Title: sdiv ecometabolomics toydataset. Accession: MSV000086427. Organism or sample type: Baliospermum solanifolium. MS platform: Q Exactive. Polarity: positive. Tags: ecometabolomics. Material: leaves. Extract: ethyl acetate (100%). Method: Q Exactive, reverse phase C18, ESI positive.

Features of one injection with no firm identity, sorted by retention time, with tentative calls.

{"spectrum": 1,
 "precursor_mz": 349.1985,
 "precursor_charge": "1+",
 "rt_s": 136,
 "peaks": [[80.0239, 16], [103.0681, 13], [120.0547, 21], [149.0572, 140, "C7H10NaO2+"], [150.0648, 66], [163.0726, 16], [177.0886, 94, "C9H14NaO2+ (C9H16O3 lost)"], [204.1123, 20], [233.1146, 833, "C12H18NaO3+ (C6H12O2 lost)"], [253.1178, 14], [273.1457, 36], [317.1722, 351], [331.1878, 77], [332.1956, 20], [349.1982, 999, "C18H30NaO5+ (precursor)"]]}
Result: Best ion formula, uncertain: C18H30NaO5+. (p = 0.54).
Candidates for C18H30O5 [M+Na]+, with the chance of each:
  CCC=C(C)C=CCCCC1(OC)CC(C)C(CC(=O)O)OO1, p=0.06
  CCC=CC=CCCCC1(OC)CCC(C(C)C(=O)OC)OO1, p=0.04
  other, p=0.90

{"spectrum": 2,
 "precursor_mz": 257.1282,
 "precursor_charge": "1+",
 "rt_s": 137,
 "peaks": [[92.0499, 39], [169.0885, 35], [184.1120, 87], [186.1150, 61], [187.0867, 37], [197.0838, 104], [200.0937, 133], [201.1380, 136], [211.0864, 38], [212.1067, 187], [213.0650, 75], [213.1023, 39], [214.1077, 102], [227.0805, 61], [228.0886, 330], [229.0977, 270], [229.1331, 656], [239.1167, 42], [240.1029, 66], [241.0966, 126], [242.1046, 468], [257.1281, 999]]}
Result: The ion is C15H17N2O2+.

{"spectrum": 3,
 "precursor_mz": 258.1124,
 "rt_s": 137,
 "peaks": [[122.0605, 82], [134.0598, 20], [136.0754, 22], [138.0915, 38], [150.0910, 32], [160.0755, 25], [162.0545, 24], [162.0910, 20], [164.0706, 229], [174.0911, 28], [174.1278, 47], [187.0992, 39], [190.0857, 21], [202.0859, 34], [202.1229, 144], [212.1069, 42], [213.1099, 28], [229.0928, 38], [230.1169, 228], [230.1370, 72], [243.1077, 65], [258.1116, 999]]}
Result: Losses from the precursor: CO to 230.1169, CH2O2 to 212.1069. By mass alone: 138.0915 C8H12NO+, 122.0605 C7H8NO+.

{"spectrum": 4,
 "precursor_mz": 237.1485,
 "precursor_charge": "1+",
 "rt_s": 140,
 "peaks": [[55.9353, 446], [67.0551, 547, "C5H7+ (C9H14O3 lost)"], [79.0548, 337, "C6H7+ (C8H14O3 lost)"], [81.0342, 783, "C5H5O+ (C9H16O2 lost)"], [81.0706, 516, "C6H9+ (C8H12O3 lost)"], [83.0499, 197, "C5H7O+ (C9H14O2 lost)"], [91.0549, 457, "C7H7+ (C7H14O3 lost)"], [93.0704, 379, "C7H9+ (C7H12O3 lost)"], [95.0497, 561, "C6H7O+ (C8H14O2 lost)"], [105.0700, 194, "C8H9+ (C6H12O3 lost)"], [107.0495, 188, "C7H7O+ (C7H14O2 lost)"], [109.0652, 234, "C7H9O+ (C7H12O2 lost)"], [118.9251, 206], [131.0856, 437, "C10H11+ (C4H10O3 lost)"], [145.1017, 206, "C11H13+ (C3H8O3 lost)"], [159.1169, 201, "C12H15+ (C2H6O3 lost)"], [173.1329, 514, "C13H17+ (CH2O2 + H2O lost)"], [183.9121, 456], [195.9485, 130], [213.9226, 999], [219.1387, 498, "C14H19O2+ (H2O lost)"], [237.1479, 546, "C14H21O3+ (precursor)"]]}
Result: Best ion formula, uncertain: C14H21O3+. (p = 0.83)

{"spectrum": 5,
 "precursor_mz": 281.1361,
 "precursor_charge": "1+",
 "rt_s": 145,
 "peaks": [[134.0508, 43], [161.0572, 999, "C8H10NaO2+ (C5H12O3 lost)"], [161.1868, 60], [176.0803, 91], [193.0839, 450, "C9H14NaO3+ (C4H8O2 lost)"], [231.0993, 86], [249.1107, 364, "C12H18NaO4+ (CH4O lost)"], [281.1360, 552, "C13H22NaO5+ (precursor)"]]}
Result: Best ion formula, uncertain: C13H22NaO5+. This ion alone may not settle the call. (p = 0.69)

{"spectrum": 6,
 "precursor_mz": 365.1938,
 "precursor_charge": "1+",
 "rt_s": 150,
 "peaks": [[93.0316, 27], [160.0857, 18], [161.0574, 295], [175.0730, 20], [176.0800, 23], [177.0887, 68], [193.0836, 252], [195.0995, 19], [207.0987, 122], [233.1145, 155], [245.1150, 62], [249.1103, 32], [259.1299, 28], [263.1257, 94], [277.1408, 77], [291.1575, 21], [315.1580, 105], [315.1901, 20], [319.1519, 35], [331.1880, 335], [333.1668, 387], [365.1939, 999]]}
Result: The ion is C18H30NaO6+. This scan alone may not settle the call.

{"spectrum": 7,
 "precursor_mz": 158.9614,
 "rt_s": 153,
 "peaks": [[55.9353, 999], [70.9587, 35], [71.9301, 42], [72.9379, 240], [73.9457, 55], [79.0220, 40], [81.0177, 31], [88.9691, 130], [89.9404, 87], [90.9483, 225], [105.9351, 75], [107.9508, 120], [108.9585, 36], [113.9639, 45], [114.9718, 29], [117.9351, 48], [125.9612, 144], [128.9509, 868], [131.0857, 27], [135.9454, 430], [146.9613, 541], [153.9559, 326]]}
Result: Reads as inorganic or metal-containing ion. (p = 0.80)

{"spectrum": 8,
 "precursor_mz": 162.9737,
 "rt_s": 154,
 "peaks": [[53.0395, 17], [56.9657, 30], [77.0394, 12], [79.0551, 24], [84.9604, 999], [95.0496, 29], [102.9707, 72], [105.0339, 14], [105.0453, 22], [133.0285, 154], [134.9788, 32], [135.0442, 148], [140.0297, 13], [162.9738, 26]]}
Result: Likely calcium adduct ion: CaC3H7O3S+. (p = 0.60)

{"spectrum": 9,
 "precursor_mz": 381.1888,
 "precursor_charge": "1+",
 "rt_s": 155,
 "peaks": [[149.0572, 177, "C7H10NaO2+"], [181.0844, 31, "C8H14NaO3+"], [195.0979, 27], [207.0993, 336, "C10H16NaO3+ (C8H14O4 lost)"], [221.0785, 41, "C10H14NaO4+ (C8H16O3 lost)"], [233.1127, 33], [249.1095, 119, "C12H18NaO4+ (C6H12O3 lost)"], [263.1249, 108], [265.0833, 311], [270.3186, 27], [277.1404, 50], [292.0978, 32], [293.1122, 31], [302.7539, 26], [331.1865, 124], [347.1832, 282], [381.1902, 999, "C18H30NaO7+ (precursor)"]]}
Result: Likely formula C18H30O7 ([M+Na]+, ion C18H30NaO7+). This scan alone may not settle the call. (p = 0.88)

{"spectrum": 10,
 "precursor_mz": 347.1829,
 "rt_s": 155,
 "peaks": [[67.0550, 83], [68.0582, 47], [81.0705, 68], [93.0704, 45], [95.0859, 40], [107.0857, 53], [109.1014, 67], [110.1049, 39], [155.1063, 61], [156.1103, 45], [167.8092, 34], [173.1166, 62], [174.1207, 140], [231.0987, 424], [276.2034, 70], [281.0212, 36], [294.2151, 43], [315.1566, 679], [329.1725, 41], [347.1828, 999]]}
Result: Likely formula C18H28O5 ([M+Na]+, ion C18H28NaO5+).

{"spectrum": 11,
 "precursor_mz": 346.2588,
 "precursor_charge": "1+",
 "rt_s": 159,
 "peaks": [[67.0551, 442, "C5H7+"], [79.0548, 301, "C6H7+"], [81.0706, 719, "C6H9+"], [83.0862, 192, "C6H11+"], [91.0548, 369, "C7H7+"], [93.0705, 568, "C7H9+"], [95.0861, 451, "C7H11+"], [105.0706, 317, "C8H9+"], [107.0860, 420, "C8H11+"], [109.1016, 258, "C8H13+"], [119.0862, 300, "C9H11+"], [121.1014, 365, "C9H13+"], [131.0859, 242, "C10H11+"], [133.1014, 405, "C10H13+"], [147.1171, 251, "C11H15+ (C7H21NO5 lost)"], [149.1326, 194, "C11H17+ (C7H19NO5 lost)"], [159.1169, 223, "C12H15+ (C6H21NO5 lost)"], [195.1379, 523], [213.1485, 470, "C12H21O3+ (C6H15NO2 lost)"], [235.1696, 578, "C15H23O2+ (C3H13NO3 lost)"], [275.2004, 999], [293.2110, 298]]}
Result: The ion is C18H36NO5+. (p = 1.00)

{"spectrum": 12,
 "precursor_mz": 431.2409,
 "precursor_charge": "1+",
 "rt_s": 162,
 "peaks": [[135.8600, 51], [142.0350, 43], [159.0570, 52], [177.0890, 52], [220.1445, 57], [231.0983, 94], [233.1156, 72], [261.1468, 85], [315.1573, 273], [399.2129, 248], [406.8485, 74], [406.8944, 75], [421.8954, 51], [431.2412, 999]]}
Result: Best ion formula, uncertain: C23H36NaO6+. This ion alone may not settle the call.

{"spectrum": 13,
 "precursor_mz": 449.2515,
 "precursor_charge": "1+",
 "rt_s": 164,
 "peaks": [[123.0414, 25, "C5H8NaO2+"], [161.0574, 146, "C8H10NaO2+"], [177.0883, 141, "C9H14NaO2+"], [207.0998, 41, "C10H16NaO3+"], [231.0985, 33], [233.1151, 177, "C12H18NaO3+"], [245.1152, 304, "C13H18NaO3+"], [249.1097, 219, "C12H18NaO4+"], [252.8420, 29], [259.1304, 28, "C14H20NaO3+ (C9H18O4 lost)"], [261.1465, 110, "C14H22NaO3+ (C9H16O4 lost)"], [277.1409, 164, "C14H22NaO4+ (C9H16O3 lost)"], [291.1588, 28], [329.1723, 89], [333.1685, 148, "C17H26NaO5+ (C6H12O2 lost)"], [333.2021, 25], [343.1888, 34, "C19H28NaO4+ (C4H10O3 lost)"], [361.2002, 164, "C19H30NaO5+ (C4H8O2 lost)"], [403.1395, 24], [415.2469, 79], [417.2238, 90], [449.2506, 999, "C23H38NaO7+ (precursor)"]]}
Result: Best ion formula, uncertain: C23H38NaO7+. (p = 0.73)

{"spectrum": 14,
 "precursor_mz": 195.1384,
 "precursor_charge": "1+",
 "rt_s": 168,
 "peaks": [[67.0550, 560, "C5H7+ (C7H12O2 lost)"], [69.0706, 207, "C5H9+ (C7H10O2 lost)"], [79.0549, 291, "C6H7+ (C6H12O2 lost)"], [81.0341, 106, "C5H5O+ (C7H14O lost)"], [81.0705, 992, "C6H9+ (C6H10O2 lost)"], [83.0498, 113, "C5H7O+ (C7H12O lost)"], [83.0862, 169, "C6H11+ (C6H8O2 lost)"], [91.0548, 340, "C7H7+ (C5H12O2 lost)"], [93.0704, 596, "C7H9+ (C5H10O2 lost)"], [95.0860, 316, "C7H11+ (C5H8O2 lost)"], [105.0701, 111, "C8H9+ (C4H10O2 lost)"], [107.0858, 303, "C8H11+ (C4H8O2 lost)"], [117.0699, 119, "C9H9+ (C3H10O2 lost)"], [121.1013, 136, "C9H13+ (C3H6O2 lost)"], [131.0860, 154, "C10H11+ (C2H8O2 lost)"], [133.1012, 279, "C10H13+ (C2H6O2 lost)"], [135.1169, 330, "C10H15+ (C2H4O2 lost)"], [149.1325, 347, "C11H17+ (CH2O2 lost)"], [159.1169, 217, "C12H15+ (2 H2O lost)"], [163.0388, 999], [177.1271, 165, "C12H17O+ (H2O lost)"], [195.1379, 281, "C12H19O2+ (precursor)"]]}
Result: The ion is C12H19O2+. (p = 1.00)

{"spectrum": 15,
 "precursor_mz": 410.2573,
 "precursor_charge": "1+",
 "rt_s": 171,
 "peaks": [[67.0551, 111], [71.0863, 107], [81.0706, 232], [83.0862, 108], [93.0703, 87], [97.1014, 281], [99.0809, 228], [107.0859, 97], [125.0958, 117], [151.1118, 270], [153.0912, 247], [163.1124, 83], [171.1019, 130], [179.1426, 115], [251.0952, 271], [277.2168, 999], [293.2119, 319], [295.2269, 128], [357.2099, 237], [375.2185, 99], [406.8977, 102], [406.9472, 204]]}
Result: Ranked ion formulas (unconfirmed): C19H40NO6S+, score 0.78. Assuming C19H40NO6S+: peaks explained: 357.2099 C19H33O4S+, 295.2269 C18H31O3+, 293.2119 C18H29O3+, 277.2168 C18H29O2+, 251.0952 C10H19O5S+, 179.1426 C12H19O+, 171.1019 C9H15O3+, 163.1124 C11H15O+, 153.0912 C9H13O2+, 151.1118 C10H15O+, 125.0958 C8H13O+, 107.0859 C8H11+, 99.0809 C6H11O+, 97.1014 C7H13+, 93.0703 C7H9+, 83.0862 C6H11+, 81.0706 C6H9+, 71.0863 C5H11+, 67.0551 C5H7+.

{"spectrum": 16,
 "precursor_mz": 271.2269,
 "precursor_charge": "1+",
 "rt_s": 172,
 "peaks": [[55.0552, 438, "C4H7+"], [67.0551, 503, "C5H7+"], [69.0707, 999, "C5H9+"], [79.0550, 196, "C6H7+ (C10H24O3 lost)"], [81.0706, 796, "C6H9+ (C10H22O3 lost)"], [83.0862, 799, "C6H11+ (C10H20O3 lost)"], [93.0704, 240, "C7H9+ (C9H22O3 lost)"], [95.0860, 769, "C7H11+ (C9H20O3 lost)"], [97.0655, 175, "C6H9O+ (C10H22O2 lost)"], [97.1020, 634, "C7H13+ (C9H18O3 lost)"], [107.0857, 203, "C8H11+ (C8H20O3 lost)"], [109.1013, 409, "C8H13+ (C8H18O3 lost)"], [111.1173, 279, "C8H15+ (C8H16O3 lost)"], [119.0857, 277, "C9H11+ (C7H20O3 lost)"], [121.1016, 445, "C9H13+ (C7H18O3 lost)"], [133.1017, 322, "C10H13+ (C6H18O3 lost)"], [135.1170, 489, "C10H15+ (C6H16O3 lost)"], [147.1170, 184, "C11H15+ (C5H16O3 lost)"], [161.1326, 196], [217.1949, 545, "C16H25+ (3 H2O lost)"], [235.2046, 418], [253.2165, 189, "C16H29O2+ (H2O lost)"]]}
Result: The ion is C16H31O3+. (p = 1.00)

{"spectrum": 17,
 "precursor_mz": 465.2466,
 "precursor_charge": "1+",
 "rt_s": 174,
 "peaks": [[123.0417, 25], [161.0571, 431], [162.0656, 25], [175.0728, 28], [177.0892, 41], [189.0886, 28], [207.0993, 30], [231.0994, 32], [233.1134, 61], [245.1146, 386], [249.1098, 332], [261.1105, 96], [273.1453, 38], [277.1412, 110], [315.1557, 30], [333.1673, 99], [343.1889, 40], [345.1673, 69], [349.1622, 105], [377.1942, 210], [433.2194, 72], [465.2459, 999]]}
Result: No confident match or formula.

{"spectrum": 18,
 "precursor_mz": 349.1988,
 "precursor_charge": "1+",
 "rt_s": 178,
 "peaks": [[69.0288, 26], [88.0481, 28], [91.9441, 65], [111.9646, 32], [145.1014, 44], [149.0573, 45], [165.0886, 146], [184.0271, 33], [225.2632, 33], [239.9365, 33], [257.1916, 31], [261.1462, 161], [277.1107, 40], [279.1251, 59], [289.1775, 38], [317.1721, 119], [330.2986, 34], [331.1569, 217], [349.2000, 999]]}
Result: The ion is C18H30NaO5+. This scan alone may not settle the call.

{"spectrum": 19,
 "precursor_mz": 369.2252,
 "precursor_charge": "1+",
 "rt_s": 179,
 "peaks": [[60.9744, 12], [81.0703, 23, "C6H9+"], [93.0705, 19], [195.0992, 133, "C9H16NaO3+ (C9H18O3 lost)"], [209.1145, 400, "C10H18NaO3+ (C8H16O3 lost)"], [221.1149, 20], [251.1258, 67, "C12H20NaO4+ (C6H14O2 lost)"], [258.0791, 14], [275.2005, 51, "C18H27O2+ (H7NaO4 lost)"], [281.1358, 554, "C13H22NaO5+ (C5H12O lost)"], [335.2187, 13], [351.2138, 22], [369.2249, 999, "C18H34NaO6+ (precursor)"]]}
Result: Tentatively the lipid FA 18:1;O4 (C18H34O6, [M+Na]+). (p = 0.62)

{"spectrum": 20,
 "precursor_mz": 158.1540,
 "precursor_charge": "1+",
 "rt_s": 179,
 "peaks": [[57.0708, 103, "C4H9+ (C5H11NO lost)"], [58.0660, 26, "C3H8N+ (C6H12O lost)"], [63.0030, 9], [78.9977, 25], [97.0080, 22], [102.0918, 376, "C5H12NO+ (C4H8 lost)"], [106.9923, 85], [116.1076, 7], [123.1170, 8], [125.0027, 86], [158.1539, 999, "C9H20NO+ (precursor)"]]}
Result: Likely formula C9H19NO ([M+H]+, ion C9H20NO+). (p = 0.81)

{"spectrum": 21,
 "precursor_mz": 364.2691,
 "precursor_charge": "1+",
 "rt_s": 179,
 "peaks": [[67.0550, 387, "C5H7+"], [71.0863, 619, "C5H11+"], [79.0551, 264, "C6H7+"], [81.0705, 409, "C6H9+"], [83.0861, 256, "C6H11+"], [91.0549, 199, "C7H7+"], [93.0702, 283, "C7H9+"], [95.0861, 224, "C7H11+"], [97.1018, 264, "C7H13+"], [99.0810, 458, "C6H11O+"], [105.0703, 196, "C8H9+"], [119.0859, 176, "C9H11+"], [125.0963, 375, "C8H13O+"], [151.1118, 374, "C10H15O+"], [161.1326, 189, "C12H17+"], [163.1118, 181, "C11H15O+"], [173.1173, 188, "C9H17O3+ (C9H21NO3 lost)"], [179.1430, 274, "C12H19O+ (C6H19NO5 lost)"], [189.1124, 362, "C9H17O4+ (C9H21NO2 lost)"], [195.1385, 185, "C12H19O2+ (C6H19NO4 lost)"], [277.2159, 999], [295.2268, 562]]}
Result: Likely formula C18H34O6 ([M+NH4]+, ion C18H38NO6+). Class: Fatty Acyls. (p = 0.93)

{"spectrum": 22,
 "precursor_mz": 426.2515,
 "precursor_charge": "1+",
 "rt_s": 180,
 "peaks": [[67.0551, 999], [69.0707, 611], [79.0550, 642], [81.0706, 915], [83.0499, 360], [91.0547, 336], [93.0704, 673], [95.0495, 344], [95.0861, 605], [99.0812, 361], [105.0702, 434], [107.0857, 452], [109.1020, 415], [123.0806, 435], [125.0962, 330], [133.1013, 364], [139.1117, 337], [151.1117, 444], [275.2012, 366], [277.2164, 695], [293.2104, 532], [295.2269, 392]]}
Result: By mass alone: 139.1117 C9H15O+, 133.1013 C10H13+, 125.0962 C8H13O+, 123.0806 C8H11O+, 109.1020 C8H13+, 107.0857 C8H11+, 105.0702 C8H9+, 95.0861 C7H11+, 95.0495 C6H7O+, 93.0704 C7H9+, 91.0547 C7H7+. Often a marker: 91.0547 (benzyl or tropylium); isomers are possible.
